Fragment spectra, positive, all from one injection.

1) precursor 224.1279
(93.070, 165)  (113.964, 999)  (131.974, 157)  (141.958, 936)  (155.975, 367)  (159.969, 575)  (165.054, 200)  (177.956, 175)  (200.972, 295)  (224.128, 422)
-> Ion formula probably C12H18NO3+. The call may need more than this one scan. Much of the strong signal is not assigned to this ion. Elutes at 3.7 min.

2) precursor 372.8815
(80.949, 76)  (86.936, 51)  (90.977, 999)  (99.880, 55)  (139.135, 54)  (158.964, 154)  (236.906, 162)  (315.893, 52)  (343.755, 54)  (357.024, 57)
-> Likely inorganic or metal-containing ion. (p = 0.80). Elutes at 3.7 min.

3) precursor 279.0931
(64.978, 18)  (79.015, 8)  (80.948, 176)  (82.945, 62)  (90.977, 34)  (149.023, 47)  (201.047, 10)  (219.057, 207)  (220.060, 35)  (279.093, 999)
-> Composition C18H16OP+; not identified further. This scan alone may not settle the call. Elutes at 3.7 min.

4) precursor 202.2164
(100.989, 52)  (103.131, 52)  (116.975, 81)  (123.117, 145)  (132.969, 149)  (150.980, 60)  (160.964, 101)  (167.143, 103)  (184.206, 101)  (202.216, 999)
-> Composition C12H28NO+; not identified further. This scan alone may not settle the call. Elutes at 3.8 min.

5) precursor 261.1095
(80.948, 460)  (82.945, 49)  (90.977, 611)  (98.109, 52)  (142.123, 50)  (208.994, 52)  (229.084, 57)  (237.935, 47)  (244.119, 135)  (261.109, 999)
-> Composition C13H18NaO4+; not identified further. Another ion of the same compound would help confirm this. Much of the strong signal is not assigned to this ion. Elutes at 3.8 min.

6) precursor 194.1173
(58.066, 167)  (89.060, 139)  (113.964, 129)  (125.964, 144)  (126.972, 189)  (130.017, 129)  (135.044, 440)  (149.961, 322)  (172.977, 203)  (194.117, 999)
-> Composition C11H16NO2+; not identified further. This scan alone may not settle the call. Elutes at 3.8 min.

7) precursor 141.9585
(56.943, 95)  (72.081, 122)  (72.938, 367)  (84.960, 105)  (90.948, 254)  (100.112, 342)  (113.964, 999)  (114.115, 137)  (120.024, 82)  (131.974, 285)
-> Likely inorganic or metal-containing ion. (p = 0.80). Elutes at 3.9 min.

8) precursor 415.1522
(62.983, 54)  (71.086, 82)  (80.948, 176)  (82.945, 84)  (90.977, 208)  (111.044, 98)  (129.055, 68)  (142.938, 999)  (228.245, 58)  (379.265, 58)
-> Fragments with one fitting formula: 129.055 C6H9O3+, 111.044 C6H7O2+. Elutes at 3.9 min.

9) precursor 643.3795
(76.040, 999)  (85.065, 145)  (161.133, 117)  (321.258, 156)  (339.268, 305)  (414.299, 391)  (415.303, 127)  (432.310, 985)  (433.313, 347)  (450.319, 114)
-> [M+NH4]+ of C32H51NO11; a weak lead is Glycochenodeoxycholic acid 3-glucuronide, CC(CCC(=O)NCC(=O)O)C1CCC2C3C(O)CC4CC(OC5OC(C(=O)O)C(O)C(O)C5O)CCC4(C)C3CCC12C or something close to it. Likely class: Steroids and steroid derivatives. (p = 0.52). Elutes at 3.9 min.
Annotated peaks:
  432.310: C26H42NO4+
  414.299: C26H40NO3+
  339.268: C24H35O+
  321.258: C24H33+
  161.133: C12H17+
  85.065: C5H9O+
  76.040: C2H6NO2+
Chance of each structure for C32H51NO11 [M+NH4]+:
  Glycochenodeoxycholic acid 3-glucuronide, CC(CCC(=O)NCC(=O)O)C1CCC2C3C(O)CC4CC(OC5OC(C(=O)O)C(O)C(O)C5O)CCC4(C)C3CCC12C (0.33)
  not listed (0.67)

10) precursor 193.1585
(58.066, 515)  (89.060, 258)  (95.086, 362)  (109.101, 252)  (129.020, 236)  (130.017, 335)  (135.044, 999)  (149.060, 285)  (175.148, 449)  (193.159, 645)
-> Composition C13H21O+; not identified further. Elutes at 4.1 min.

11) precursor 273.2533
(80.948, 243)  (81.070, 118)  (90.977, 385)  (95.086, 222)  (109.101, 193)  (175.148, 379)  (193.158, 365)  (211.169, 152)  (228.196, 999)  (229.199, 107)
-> Losses from the precursor: C2H7N to 228.196. Elutes at 4.1 min.

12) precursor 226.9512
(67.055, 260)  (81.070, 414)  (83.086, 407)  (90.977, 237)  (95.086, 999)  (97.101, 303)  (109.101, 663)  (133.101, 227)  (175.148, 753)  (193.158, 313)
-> Probably not a sample metabolite as such: salt cluster ion, C3HO4F3Na3+. This scan alone may not settle the call. (p = 0.93). Elutes at 4.1 min.

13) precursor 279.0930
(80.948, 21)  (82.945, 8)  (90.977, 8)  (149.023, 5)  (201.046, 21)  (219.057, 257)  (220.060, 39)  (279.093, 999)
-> Ion formula probably C18H16OP+. Elutes at 4.2 min.

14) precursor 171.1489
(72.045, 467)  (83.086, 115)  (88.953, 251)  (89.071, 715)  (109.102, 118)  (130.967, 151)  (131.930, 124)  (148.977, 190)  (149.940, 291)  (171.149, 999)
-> C9H19N2O+; most likely C9H18N2O as [M+H]+. No structure assigned. (p = 0.84). Elutes at 4.2 min.
Annotated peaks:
  171.149: C9H19N2O+ (precursor)
  109.102: C8H13+ loss of CH6N2O
  89.071: C3H9N2O+ loss of C6H10
  83.086: C6H11+ loss of C3H8N2O
  72.045: C3H6NO+ loss of C6H13N
Chance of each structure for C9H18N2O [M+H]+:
  3-Cyclohexyl-1,1-dimethylurea, CN(C)C(=O)NC1CCCCC1 (0.24)
  2-amino-N-cyclohexylpropanamide, CC(N)C(=O)NC1CCCCC1 (0.07)
  not listed (0.69)

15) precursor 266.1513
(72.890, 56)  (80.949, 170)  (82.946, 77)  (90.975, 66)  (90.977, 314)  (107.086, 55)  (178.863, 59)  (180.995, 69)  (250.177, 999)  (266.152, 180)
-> Composition C13H25KNO2+; not identified further. Another ion of the same compound would help confirm this. Much of the strong signal is not assigned to this ion. Elutes at 4.2 min.

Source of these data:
Organism or sample type: Homo sapiens
Acquired on: Q Exactive
Material: blood plasma
Dataset: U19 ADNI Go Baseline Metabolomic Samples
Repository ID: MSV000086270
